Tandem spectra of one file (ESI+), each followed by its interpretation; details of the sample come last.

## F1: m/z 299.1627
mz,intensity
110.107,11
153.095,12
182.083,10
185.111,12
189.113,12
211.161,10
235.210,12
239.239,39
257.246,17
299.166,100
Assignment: Ion formula probably C19H23O3+. This scan alone may not settle the call. Much of the strong signal is not assigned to this ion. Observed at 4.4 min.

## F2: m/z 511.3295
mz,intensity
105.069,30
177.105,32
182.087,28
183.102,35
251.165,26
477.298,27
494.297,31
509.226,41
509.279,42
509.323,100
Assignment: Small ions: 105.069 C8H9+. Observed at 4.5 min.

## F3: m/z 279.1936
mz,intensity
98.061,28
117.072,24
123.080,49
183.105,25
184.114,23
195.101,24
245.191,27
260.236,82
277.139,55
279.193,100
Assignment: Ion formula probably C17H27O3+. This scan alone may not settle the call. Observed at 4.9 min.

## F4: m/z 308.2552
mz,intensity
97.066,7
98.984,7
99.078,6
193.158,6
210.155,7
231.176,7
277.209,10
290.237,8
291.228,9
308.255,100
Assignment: Ion formula probably C19H34NO2+. This scan alone may not settle the call. Observed at 6.3 min.

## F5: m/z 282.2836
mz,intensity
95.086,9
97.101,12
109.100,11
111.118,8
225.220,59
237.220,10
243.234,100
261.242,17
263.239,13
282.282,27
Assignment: No annotation. Observed at 7.3 min.

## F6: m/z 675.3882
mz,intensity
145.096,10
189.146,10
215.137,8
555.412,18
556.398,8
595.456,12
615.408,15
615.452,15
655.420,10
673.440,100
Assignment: Small ions: 145.096 C6H13N2O2+. Observed at 8.1 min.

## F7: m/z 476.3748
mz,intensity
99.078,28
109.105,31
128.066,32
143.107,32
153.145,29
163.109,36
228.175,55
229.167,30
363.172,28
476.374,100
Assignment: Unassigned. Observed at 8.2 min.

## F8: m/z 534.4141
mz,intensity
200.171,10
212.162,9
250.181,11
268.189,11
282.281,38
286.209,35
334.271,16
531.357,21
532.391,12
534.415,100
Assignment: Ion formula probably C32H56NO5+. Observed at 8.2 min.

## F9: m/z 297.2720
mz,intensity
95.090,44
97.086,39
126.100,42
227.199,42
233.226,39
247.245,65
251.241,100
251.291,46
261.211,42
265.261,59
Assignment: Not annotated. Observed at 8.6 min.

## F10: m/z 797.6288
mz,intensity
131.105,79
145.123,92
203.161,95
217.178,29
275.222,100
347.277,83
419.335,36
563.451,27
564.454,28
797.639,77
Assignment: Unknown. Observed at 8.7 min.

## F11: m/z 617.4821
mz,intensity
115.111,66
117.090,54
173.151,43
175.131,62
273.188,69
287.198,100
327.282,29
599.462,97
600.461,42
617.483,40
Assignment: Ion formula probably C38H65O6+. This scan alone may not settle the call. Observed at 9.0 min.

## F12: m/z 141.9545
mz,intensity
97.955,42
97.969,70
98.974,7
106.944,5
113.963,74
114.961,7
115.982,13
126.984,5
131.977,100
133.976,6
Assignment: Likely inorganic or metal-containing ion. Confidence 0.80. Observed at 10.0 min.

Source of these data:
Source: Homo sapiens
Mass spectrometer: maXis
Preparation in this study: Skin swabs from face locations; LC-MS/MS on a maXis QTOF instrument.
Time: day 1, 4 hours after first use
Treatment: Colgate facial cleanser
Material: facial skin swab
Project: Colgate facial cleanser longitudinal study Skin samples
